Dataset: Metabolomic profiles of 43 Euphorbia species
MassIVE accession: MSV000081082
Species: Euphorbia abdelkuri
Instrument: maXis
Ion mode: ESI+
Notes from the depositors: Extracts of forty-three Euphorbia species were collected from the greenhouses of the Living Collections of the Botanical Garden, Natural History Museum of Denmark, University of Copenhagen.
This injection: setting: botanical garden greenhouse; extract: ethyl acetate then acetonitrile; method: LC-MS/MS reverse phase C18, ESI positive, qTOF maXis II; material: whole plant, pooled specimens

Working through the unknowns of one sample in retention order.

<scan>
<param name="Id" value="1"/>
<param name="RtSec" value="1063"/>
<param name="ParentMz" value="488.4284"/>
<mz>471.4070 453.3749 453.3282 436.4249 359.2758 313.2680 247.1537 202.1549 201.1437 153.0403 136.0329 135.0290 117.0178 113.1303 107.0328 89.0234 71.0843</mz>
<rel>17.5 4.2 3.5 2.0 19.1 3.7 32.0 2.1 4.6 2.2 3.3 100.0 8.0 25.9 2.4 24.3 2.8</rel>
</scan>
Fragments with one fitting formula: 117.0178 C4H5O4+, 89.0234 C3H5O3+. No formula scored well. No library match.

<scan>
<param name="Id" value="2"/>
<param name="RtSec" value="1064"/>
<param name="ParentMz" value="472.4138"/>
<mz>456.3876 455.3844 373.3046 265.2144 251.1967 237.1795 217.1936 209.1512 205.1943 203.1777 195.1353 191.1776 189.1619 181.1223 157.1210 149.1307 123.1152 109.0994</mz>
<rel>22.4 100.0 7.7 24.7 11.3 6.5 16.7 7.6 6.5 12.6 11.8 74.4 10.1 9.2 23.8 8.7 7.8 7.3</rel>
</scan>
Ion formula probably C31H54NO2+.
Annotated peaks: 455.3844: C31H51O2+ (loss of NH3); 265.2144: C17H29O2+; 217.1936: C16H25+; 205.1943: C15H25+; 203.1777: C15H23+; 189.1619: C14H21+; 157.1210: C9H17O2+; 123.1152: C9H15+

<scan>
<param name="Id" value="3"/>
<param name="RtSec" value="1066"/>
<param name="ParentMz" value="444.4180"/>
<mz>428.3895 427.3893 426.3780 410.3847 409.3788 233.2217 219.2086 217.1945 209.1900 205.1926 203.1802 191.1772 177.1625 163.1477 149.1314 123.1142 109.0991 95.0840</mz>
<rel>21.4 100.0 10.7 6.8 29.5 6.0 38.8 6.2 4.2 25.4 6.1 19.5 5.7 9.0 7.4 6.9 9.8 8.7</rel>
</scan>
Likely formula C30H50O ([M+NH4]+, ion C30H54NO+).
Annotated peaks: 427.3893: C30H51O+ (loss of NH3); 409.3788: C30H49+ (loss of H2O + NH3); 219.2086: C16H27+; 217.1945: C16H25+; 177.1625: C13H21+; 163.1477: C12H19+; 95.0840: C7H11+
Ranked candidates for C30H50O [M+NH4]+: beta-amyrin, CC1(C)CCC2(C)CCC3(C)C(=CCC4C5(C)CCC(O)C(C)(C)C5CCC43C)C2C1 (14%); CC(C)C1=C2CCC3(C)C(CCC4C5(C)CCC(O)C(C)(C)C5CCC43C)C2(C)CC1 (4%); none of these (82%)

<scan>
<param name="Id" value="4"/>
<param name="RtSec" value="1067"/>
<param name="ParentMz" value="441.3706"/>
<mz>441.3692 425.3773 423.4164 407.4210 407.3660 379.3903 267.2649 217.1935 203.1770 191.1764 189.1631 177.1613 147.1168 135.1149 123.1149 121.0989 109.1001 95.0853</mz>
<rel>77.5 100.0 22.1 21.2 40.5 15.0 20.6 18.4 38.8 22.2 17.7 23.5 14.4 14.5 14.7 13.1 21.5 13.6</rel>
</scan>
Ion formula C30H49O2+; adduct and structure open. This scan alone may not settle the call.

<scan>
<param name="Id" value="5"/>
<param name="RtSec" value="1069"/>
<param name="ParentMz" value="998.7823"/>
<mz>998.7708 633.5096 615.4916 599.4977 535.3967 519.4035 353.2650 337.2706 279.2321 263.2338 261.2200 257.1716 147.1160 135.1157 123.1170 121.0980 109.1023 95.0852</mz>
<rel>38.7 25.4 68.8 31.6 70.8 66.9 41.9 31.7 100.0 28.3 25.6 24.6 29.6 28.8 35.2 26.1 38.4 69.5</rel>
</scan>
Fragments with one fitting formula: 147.1160 C11H15+, 135.1157 C10H15+, 95.0852 C7H11+. No formula scored well. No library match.

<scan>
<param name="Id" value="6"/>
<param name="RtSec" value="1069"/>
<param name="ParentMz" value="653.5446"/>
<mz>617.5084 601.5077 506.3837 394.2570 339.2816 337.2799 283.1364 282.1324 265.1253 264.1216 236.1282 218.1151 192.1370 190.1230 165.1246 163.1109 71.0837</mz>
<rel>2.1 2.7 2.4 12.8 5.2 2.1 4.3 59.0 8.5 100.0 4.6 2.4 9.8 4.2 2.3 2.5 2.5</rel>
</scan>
No formula scored well. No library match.

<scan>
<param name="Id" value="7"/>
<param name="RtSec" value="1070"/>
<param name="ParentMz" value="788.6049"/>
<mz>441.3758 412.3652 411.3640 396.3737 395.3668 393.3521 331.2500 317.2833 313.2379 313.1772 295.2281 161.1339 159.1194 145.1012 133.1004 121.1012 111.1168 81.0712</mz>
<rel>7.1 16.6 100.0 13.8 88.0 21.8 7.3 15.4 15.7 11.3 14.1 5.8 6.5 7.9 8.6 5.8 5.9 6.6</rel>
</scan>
Fragments with one fitting formula: 133.1004 C10H13+, 111.1168 C8H15+. No formula scored well. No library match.

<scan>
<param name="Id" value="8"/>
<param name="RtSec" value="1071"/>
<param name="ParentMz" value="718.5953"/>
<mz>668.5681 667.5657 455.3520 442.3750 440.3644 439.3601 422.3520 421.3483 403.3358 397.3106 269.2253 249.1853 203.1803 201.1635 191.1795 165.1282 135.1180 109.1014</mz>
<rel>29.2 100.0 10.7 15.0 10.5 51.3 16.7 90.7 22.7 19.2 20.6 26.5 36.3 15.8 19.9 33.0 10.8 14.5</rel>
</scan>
No formula scored well. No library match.

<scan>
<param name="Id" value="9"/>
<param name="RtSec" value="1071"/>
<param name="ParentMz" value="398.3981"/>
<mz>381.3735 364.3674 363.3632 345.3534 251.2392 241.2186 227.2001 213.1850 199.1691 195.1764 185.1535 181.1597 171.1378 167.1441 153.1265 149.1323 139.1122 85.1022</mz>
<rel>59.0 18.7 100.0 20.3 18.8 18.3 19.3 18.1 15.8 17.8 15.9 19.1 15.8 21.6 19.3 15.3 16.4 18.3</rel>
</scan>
Fragments with one fitting formula: 153.1265 C10H17O+. No formula scored well. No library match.

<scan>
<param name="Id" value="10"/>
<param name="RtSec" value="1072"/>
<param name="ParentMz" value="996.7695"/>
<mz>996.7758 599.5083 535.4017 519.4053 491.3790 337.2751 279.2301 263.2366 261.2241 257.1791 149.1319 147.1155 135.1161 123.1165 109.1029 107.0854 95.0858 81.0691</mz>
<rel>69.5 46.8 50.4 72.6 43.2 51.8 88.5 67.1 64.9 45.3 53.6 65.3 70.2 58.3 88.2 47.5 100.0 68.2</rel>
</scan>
Fragments with one fitting formula: 147.1155 C11H15+, 135.1161 C10H15+, 123.1165 C9H15+, 107.0854 C8H11+, 81.0691 C6H9+. No formula scored well. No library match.

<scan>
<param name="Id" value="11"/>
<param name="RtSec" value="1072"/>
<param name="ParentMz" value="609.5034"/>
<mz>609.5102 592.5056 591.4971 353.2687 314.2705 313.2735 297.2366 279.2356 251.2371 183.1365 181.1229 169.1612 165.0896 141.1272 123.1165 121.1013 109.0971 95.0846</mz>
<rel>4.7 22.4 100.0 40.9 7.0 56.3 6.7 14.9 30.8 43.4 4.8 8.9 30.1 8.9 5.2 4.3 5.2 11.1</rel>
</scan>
Fragments with one fitting formula: 141.1272 C9H17O+, 123.1165 C9H15+, 95.0846 C7H11+. No formula scored well. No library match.

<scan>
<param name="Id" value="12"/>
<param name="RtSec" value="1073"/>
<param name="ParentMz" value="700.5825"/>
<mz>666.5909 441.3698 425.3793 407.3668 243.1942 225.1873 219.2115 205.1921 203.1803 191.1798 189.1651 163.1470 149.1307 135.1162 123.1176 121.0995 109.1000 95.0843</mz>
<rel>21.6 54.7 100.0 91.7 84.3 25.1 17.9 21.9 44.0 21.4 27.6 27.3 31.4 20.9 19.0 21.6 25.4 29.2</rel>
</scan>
Ion formula probably C44H78NO5+.

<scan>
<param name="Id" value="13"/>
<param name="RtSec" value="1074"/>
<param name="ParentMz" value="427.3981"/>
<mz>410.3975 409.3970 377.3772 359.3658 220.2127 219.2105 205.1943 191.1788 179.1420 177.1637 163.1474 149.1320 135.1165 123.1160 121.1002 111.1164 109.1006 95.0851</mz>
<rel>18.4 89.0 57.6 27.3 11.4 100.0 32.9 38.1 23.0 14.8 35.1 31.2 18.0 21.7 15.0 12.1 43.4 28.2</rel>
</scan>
Fragments with one fitting formula: 163.1474 C12H19+, 135.1165 C10H15+, 123.1160 C9H15+, 111.1164 C8H15+, 109.1006 C8H13+, 95.0851 C7H11+. No formula scored well. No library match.

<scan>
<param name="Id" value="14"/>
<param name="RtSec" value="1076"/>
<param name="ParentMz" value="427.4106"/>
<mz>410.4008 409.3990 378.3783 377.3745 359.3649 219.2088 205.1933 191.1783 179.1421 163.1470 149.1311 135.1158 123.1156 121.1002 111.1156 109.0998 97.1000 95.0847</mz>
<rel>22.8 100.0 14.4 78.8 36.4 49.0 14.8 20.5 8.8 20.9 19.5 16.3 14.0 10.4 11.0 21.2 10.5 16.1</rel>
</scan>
Neutral losses: H2O to 409.3990. Fragments with one fitting formula: 163.1470 C12H19+, 135.1158 C10H15+, 123.1156 C9H15+, 111.1156 C8H15+, 109.0998 C8H13+, 97.1000 C7H13+, 95.0847 C7H11+. No formula scored well. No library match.

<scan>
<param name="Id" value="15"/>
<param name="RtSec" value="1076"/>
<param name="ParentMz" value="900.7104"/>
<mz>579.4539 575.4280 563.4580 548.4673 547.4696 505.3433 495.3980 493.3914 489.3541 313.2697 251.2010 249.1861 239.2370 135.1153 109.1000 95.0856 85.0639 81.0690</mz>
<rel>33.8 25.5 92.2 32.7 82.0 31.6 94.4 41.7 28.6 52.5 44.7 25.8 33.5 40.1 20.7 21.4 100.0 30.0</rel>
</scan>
Fragments with one fitting formula: 135.1153 C10H15+, 109.1000 C8H13+, 95.0856 C7H11+, 81.0690 C6H9+. No formula scored well. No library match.
